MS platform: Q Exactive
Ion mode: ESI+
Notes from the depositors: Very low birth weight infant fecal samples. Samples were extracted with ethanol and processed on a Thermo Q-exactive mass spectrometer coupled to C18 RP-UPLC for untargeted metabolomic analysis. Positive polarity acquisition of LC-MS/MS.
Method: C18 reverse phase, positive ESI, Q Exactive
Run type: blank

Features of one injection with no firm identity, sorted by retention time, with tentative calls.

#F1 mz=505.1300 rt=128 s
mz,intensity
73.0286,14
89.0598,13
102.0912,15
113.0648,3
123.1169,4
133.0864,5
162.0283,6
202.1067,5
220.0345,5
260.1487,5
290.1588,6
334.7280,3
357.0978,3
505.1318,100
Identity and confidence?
Composition C22H26NaO12+; not identified further. A better scan would help confirm this.
Peak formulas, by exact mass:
- 505.1318 precursor
- 357.0978 C19H17O7+
- 220.0345 C9H9NaO5+•
- 162.0283 C7H7NaO3+•
- 133.0864 C6H13O3+
- 123.1169 C9H15+
- 89.0598 C4H9O2+
- 73.0286 C3H5O2+

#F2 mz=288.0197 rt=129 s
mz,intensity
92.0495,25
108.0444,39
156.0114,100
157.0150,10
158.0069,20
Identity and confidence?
[M+H]+ of C10H10ClN3O3S; best candidate, uncertain: Cc1onc(NS(=O)(=O)c2ccc(N)cc2)c1Cl.
Ranked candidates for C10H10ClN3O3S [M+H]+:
- Cc1onc(NS(=O)(=O)c2ccc(N)cc2)c1Cl, p=0.67
- other, p=0.33
Peak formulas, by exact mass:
- 156.0114 C6H6NO2S+
- 108.0444 C6H6NO+
- 92.0495 C6H6N+

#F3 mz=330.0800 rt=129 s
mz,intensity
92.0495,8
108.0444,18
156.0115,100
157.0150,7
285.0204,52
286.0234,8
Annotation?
Tentative formulas, best first: C17H16NO4S+, score 0.76. The first would be C17H15NO4S as [M+H]+. Under C17H16NO4S+: main product ions: 285.0204 C15H9O4S+, 156.0115 C6H6NO2S+, 108.0444 C6H6NO+, 92.0495 C6H6N+. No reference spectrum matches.

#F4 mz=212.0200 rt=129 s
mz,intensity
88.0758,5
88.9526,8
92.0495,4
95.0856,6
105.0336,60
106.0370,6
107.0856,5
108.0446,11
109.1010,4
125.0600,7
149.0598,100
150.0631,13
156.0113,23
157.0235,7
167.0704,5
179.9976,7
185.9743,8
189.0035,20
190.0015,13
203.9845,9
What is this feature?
No confident formula. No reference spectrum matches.

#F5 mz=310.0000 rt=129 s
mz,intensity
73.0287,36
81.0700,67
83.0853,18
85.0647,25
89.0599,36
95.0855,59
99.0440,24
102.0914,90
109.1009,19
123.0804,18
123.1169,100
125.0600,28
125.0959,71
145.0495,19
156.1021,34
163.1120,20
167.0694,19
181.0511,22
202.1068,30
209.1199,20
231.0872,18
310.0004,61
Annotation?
Fragments with one fitting formula: 109.1009 C8H13+, 95.0855 C7H11+, 89.0599 C4H9O2+, 83.0853 C6H11+, 81.0700 C6H9+, 73.0287 C3H5O2+. No confident formula. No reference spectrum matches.

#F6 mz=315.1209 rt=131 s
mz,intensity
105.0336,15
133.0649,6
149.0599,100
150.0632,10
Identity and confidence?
Likely Diethylene glycol dibenzoate, O=C(OCCOCCOC(=O)c1ccccc1)c1ccccc1 (C18H18O5, [M+H]+).
Ranked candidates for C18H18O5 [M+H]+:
- Diethylene glycol dibenzoate, O=C(OCCOCCOC(=O)c1ccccc1)c1ccccc1, p=0.84
- other, p=0.16
Peak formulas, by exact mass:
- 149.0599 C9H9O2+
- 133.0649 C9H9O+
- 105.0336 C7H5O+ benzoyl

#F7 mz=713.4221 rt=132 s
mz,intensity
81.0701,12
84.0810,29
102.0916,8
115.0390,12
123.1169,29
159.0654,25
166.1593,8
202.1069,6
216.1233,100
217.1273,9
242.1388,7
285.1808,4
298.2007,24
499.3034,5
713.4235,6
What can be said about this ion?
Tentative composition C36H61N2O12+.
Peak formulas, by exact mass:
- 713.4235 precursor
- 499.3034 C25H43N2O8+
- 298.2007 C16H28NO4+
- 285.1808 C14H25N2O4+
- 242.1388 C12H20NO4+
- 216.1233 C10H18NO4+
- 202.1069 C9H16NO4+
- 166.1593 C11H20N+
- 159.0654 C7H11O4+
- 123.1169 C9H15+
- 115.0390 C5H7O3+
- 102.0916 C5H12NO+
- 84.0810 C5H10N+
- 81.0701 C6H9+

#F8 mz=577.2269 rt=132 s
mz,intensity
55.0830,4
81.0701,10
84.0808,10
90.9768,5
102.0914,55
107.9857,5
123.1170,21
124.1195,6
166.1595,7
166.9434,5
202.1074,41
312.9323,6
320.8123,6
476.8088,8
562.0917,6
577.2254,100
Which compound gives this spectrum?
Fragments with one fitting formula: 166.1595 C11H20N+, 123.1170 C9H15+, 84.0808 C5H10N+, 81.0701 C6H9+. No confident formula. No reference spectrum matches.

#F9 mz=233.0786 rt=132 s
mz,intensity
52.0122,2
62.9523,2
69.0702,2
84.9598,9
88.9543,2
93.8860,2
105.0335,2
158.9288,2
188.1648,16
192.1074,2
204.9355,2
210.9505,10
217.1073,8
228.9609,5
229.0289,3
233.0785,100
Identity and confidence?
Likely inorganic or metal-containing ion. A better scan would help confirm this.

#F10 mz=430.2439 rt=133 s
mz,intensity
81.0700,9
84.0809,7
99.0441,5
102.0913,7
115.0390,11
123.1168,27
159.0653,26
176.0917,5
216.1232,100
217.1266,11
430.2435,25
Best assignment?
Likely COC(=O)CCC(=O)OCCN1C(C)(C)CC(OC(=O)CCC(=O)OC)CC1(C)C (C21H35NO8, [M+H]+). Class: Carboxylic acids and derivatives.
Ranked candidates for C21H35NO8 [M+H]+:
- COC(=O)CCC(=O)OCCN1C(C)(C)CC(OC(=O)CCC(=O)OC)CC1(C)C, p=0.78
- other, p=0.22
Peak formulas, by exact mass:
- 430.2435 precursor
- 216.1232 C10H18NO4+
- 176.0917 C7H14NO4+
- 159.0653 C7H11O4+
- 123.1168 C9H15+
- 115.0390 C5H7O3+
- 102.0913 C5H12NO+
- 99.0441 C5H7O2+
- 84.0809 C5H10N+ tetrahydropyridinium (piperidine type)
- 81.0700 C6H9+

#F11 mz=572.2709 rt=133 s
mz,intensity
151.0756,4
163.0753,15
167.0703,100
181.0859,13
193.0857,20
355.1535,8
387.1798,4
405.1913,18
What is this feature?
[M+NH4]+ of C27H38O12; a weak lead is Ssioriside, COc1cc(CC(CO)C(COC2OCC(O)C(O)C2O)Cc2cc(OC)c(O)c(OC)c2)cc(OC)c1O or something close to it. Class: Lignan glycosides.
Ranked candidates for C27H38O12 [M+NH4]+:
- Ssioriside, COc1cc(CC(CO)C(COC2OCC(O)C(O)C2O)Cc2cc(OC)c(O)c(OC)c2)cc(OC)c1O, p=0.69
- other, p=0.31
Peak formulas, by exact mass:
- 405.1913 C22H29O7+
- 193.0857 C11H13O3+
- 181.0859 C10H13O3+
- 167.0703 C9H11O3+
- 163.0753 C10H11O2+
- 151.0756 C9H11O2+

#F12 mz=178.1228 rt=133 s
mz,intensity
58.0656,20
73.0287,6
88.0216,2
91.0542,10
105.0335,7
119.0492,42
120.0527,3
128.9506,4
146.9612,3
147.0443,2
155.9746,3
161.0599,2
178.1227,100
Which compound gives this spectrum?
Ion C11H16NO+, likely [M]+ of C11H16NO; structure open.
Ranked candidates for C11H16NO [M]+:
- trimethyl(phenacyl)azanium, C[N+](C)(C)CC(=O)c1ccccc1, p=0.53
- other, p=0.47
Peak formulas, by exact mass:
- 178.1227 precursor
- 119.0492 C8H7O+
- 105.0335 C7H5O+
- 91.0542 C7H7+
- 58.0656 C3H8N+

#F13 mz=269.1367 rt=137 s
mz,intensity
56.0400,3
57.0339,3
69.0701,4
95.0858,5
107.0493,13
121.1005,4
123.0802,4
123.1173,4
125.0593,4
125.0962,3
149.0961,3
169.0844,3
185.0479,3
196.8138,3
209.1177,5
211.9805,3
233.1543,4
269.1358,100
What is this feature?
Fragments with one fitting formula: 123.1173 C9H15+, 95.0858 C7H11+, 69.0701 C5H9+, 57.0339 C3H5O+. Tentative formulas, best first: C14H21O5+, score 0.10. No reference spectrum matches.

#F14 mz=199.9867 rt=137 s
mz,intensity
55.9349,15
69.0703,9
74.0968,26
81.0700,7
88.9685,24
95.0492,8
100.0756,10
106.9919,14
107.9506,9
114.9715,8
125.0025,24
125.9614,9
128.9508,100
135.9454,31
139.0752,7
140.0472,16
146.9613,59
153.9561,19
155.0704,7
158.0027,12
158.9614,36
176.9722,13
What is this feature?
Likely inorganic or metal-containing ion.

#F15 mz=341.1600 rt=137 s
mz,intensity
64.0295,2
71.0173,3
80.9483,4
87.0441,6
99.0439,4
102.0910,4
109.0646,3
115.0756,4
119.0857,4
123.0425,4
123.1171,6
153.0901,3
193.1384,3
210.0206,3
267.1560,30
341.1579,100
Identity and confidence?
Fragments with one fitting formula: 123.1171 C9H15+, 119.0857 C9H11+, 87.0441 C4H7O2+. No confident formula. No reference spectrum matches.

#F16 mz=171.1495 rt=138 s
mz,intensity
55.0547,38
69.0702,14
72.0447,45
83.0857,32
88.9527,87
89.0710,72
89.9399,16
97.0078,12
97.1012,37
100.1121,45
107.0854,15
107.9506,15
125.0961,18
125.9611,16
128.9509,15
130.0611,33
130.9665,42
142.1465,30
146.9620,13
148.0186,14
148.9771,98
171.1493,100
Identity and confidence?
Ion C9H19N2O+, likely [M+H]+ of C9H18N2O; structure open.

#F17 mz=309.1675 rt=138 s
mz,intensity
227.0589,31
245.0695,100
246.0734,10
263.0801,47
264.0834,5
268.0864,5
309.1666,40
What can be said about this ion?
Composition C15H26NaO5+; not identified further. Another ion of the same compound would help confirm this. Much of the strong signal is not assigned to this ion.

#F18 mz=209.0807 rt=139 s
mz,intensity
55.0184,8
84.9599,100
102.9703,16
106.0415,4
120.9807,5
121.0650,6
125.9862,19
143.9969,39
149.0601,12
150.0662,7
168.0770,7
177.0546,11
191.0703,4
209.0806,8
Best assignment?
Composition C11H13O4+; not identified further. A better scan would help confirm this. Much of the strong signal is not assigned to this ion.

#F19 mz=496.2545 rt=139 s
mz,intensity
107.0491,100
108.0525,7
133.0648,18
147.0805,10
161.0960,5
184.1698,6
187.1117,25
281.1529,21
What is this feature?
[M+NH4]+ of C25H34O9; a weak lead is OCC1OC(OC(CCc2ccc(O)cc2)CC(O)CCc2ccc(O)cc2)C(O)C(O)C1O or something close to it.
Ranked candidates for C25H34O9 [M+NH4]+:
- OCC1OC(OC(CCc2ccc(O)cc2)CC(O)CCc2ccc(O)cc2)C(O)C(O)C1O, p=0.52
- OCC1OC(OC(CCc2ccc(O)cc2)C(O)CCCc2ccc(O)cc2)C(O)C(O)C1O, p=0.06
- other, p=0.42
Peak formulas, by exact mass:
- 187.1117 C13H15O+
- 184.1698 C11H22NO+
- 161.0960 C11H13O+
- 147.0805 C10H11O+
- 133.0648 C9H9O+
- 107.0491 C7H7O+

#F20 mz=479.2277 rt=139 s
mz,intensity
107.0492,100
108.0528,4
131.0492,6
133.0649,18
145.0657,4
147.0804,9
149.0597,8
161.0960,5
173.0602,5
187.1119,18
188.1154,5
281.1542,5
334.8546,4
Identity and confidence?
[M+H]+ of C25H34O9; a weak lead is OCC1OC(OC(CCc2ccc(O)cc2)CC(O)CCc2ccc(O)cc2)C(O)C(O)C1O or something close to it.
Ranked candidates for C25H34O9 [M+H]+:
- OCC1OC(OC(CCc2ccc(O)cc2)CC(O)CCc2ccc(O)cc2)C(O)C(O)C1O, p=0.61
- OCC1OC(OC(CCCCc2ccc(O)c(O)c2)CCc2ccc(O)cc2)C(O)C(O)C1O, p=0.05
- other, p=0.34
Peak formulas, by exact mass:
- 281.1542 C19H21O2+
- 187.1119 C13H15O+
- 173.0602 C11H9O2+
- 161.0960 C11H13O+
- 149.0597 C9H9O2+
- 147.0804 C10H11O+
- 145.0657 C10H9O+
- 133.0649 C9H9O+
- 131.0492 C9H7O+
- 107.0492 C7H7O+

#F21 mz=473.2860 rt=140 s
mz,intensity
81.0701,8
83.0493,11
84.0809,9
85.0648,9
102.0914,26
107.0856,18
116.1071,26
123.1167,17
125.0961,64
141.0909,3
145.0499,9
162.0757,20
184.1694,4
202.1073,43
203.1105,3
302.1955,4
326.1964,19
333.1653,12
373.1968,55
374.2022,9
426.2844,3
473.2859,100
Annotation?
Fragments with one fitting formula: 123.1167 C9H15+, 107.0856 C8H11+, 84.0809 C5H10N+, 81.0701 C6H9+. Tentative formulas, best first: C23H41N2O8+, score 0.22. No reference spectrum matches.

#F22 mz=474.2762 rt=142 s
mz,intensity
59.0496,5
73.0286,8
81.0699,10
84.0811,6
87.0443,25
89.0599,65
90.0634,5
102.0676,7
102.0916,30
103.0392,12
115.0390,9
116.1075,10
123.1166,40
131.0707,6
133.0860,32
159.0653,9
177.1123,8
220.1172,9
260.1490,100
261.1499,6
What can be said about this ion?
Fragments with one fitting formula: 123.1166 C9H15+, 116.1075 C6H14NO+, 115.0390 C5H7O3+, 103.0392 C4H7O3+, 89.0599 C4H9O2+, 87.0443 C4H7O2+, 84.0811 C5H10N+, 81.0699 C6H9+, 73.0286 C3H5O2+. Tentative formulas, best first: C20H46NO7P2+, score 0.17. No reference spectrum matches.
